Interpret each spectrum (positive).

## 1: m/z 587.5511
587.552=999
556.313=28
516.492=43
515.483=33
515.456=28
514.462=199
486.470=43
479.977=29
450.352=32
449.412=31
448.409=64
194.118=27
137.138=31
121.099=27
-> The ion is C36H72N2NaO2+. This ion alone may not settle the call. RT = 512 s

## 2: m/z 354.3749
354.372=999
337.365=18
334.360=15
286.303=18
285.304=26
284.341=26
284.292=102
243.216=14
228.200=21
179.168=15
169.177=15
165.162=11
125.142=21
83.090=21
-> Best ion formula, uncertain: C23H48NO+. RT = 514 s

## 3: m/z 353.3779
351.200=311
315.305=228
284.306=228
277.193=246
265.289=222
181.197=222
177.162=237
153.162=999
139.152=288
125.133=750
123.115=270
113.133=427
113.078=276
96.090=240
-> Best ion formula, uncertain: C24H49O+. RT = 508 s

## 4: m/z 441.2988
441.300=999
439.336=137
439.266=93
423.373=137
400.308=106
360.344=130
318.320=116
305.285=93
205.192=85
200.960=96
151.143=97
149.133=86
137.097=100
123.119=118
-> Best ion formula, uncertain: C26H42NaO4+. This ion alone may not settle the call. RT = 514 s

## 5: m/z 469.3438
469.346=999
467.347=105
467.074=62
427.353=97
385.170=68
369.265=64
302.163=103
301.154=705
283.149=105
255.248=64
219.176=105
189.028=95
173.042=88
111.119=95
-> Best ion formula, uncertain: C27H50O4P+. Estimated probability 0.57. RT = 510 s.
Peak formulas, by exact mass: 219.176 C15H23O+; 301.154 C15H26O4P+; 469.346 precursor
Ranked candidates for C27H49O4P [M+H]+: CCCCCCCCCCCCOP(=O)(O)Cc1cc(C(C)(C)C)c(O)c(C(C)(C)C)c1 0.19; 2,6-ditert-butyl-4-(dihexoxyphosphorylmethyl)phenol, CCCCCCOP(=O)(Cc1cc(C(C)(C)C)c(O)c(C(C)(C)C)c1)OCCCCCC 0.10; 2-butyloctyl 2-ethylhexyl (4-methylphenyl) phosphate, CCCCCCC(CCCC)COP(=O)(OCC(CC)CCCC)Oc1ccc(C)cc1 0.03; not listed 0.68

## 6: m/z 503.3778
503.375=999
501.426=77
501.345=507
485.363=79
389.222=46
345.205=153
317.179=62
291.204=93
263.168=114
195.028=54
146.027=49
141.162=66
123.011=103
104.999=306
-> Best ion formula, uncertain: C28H55O5S+. A better scan would help confirm this. RT = 516 s

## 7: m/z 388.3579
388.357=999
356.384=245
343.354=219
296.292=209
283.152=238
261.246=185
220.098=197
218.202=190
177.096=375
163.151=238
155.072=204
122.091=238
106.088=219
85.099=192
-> Best ion formula, uncertain: C26H46NO+. A better scan would help confirm this. Some main peaks are unassigned, so the spectrum may be mixed. RT = 508 s

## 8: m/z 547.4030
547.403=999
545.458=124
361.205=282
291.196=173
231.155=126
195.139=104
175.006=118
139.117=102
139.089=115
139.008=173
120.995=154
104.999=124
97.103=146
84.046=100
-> Best ion formula, uncertain: C30H59O6S+. A better scan would help confirm this. RT = 520 s

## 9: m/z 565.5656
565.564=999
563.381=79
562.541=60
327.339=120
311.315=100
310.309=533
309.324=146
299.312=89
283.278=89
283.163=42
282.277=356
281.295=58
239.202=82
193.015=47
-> Tentatively N-[2-(hexadecanoylamino)ethyl]octadecanamide, CCCCCCCCCCCCCCCCCC(=O)NCCNC(=O)CCCCCCCCCCCCCCC or a related isomer (C36H72N2O2, [M+H]+). Estimated probability 0.68. RT = 507 s.
Peak formulas, by exact mass: 239.202 C15H27O2+; 281.295 C18H37N2+; 282.277 C18H36NO+; 310.309 C20H40NO+; 327.339 C20H43N2O+; 565.564 precursor
Ranked candidates for C36H72N2O2 [M+H]+: N-[2-(hexadecanoylamino)ethyl]octadecanamide, CCCCCCCCCCCCCCCCCC(=O)NCCNC(=O)CCCCCCCCCCCCCCC 0.68; not listed 0.32

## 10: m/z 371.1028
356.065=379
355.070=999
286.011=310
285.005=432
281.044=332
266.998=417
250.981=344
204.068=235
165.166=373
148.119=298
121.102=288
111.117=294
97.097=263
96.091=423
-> Fragments with one fitting formula: 121.102 C9H13+, 111.117 C8H15+. Formula: undetermined. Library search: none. RT = 518 s

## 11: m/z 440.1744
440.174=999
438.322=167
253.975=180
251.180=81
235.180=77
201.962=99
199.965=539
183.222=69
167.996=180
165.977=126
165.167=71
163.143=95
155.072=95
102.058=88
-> Best ion formula, uncertain: C22H34NO2S3+. A better scan would help confirm this. RT = 516 s

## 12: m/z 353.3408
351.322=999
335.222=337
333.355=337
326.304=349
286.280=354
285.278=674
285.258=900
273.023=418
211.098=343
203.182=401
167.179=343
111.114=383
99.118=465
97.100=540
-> Mass differences fit C5H8 to 285.278. Fragments with one fitting formula: 167.179 C12H23+. Formula: undetermined. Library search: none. RT = 519 s

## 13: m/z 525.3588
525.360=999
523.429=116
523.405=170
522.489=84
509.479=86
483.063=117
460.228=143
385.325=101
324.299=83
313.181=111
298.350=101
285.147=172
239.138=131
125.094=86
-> Best ion formula, uncertain: C28H54NaO5S+. This ion alone may not settle the call. RT = 516 s

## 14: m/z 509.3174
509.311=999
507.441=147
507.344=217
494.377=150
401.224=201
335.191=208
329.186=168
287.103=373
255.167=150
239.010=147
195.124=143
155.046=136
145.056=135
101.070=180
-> Best ion formula, uncertain: C30H47NaO3P+. This ion alone may not settle the call. RT = 507 s

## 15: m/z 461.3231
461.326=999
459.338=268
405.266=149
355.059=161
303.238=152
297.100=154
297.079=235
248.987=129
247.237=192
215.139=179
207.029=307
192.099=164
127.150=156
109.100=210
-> Fragments with one fitting formula: 109.100 C8H13+. Formula: undetermined. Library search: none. RT = 507 s

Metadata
Species: Homo sapiens
Mass spectrometer: maXis
Preparation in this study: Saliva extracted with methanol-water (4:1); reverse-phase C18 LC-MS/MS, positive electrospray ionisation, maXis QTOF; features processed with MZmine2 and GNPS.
Method: C18 reverse phase, ESI positive, maXis
Extract: methanol-water (4:1)
Clinical group: healthy, caries free
Material: saliva
Dentition stage: Mixed
Dataset: Children Saliva
Keywords: Saliva Childhood Caries Health
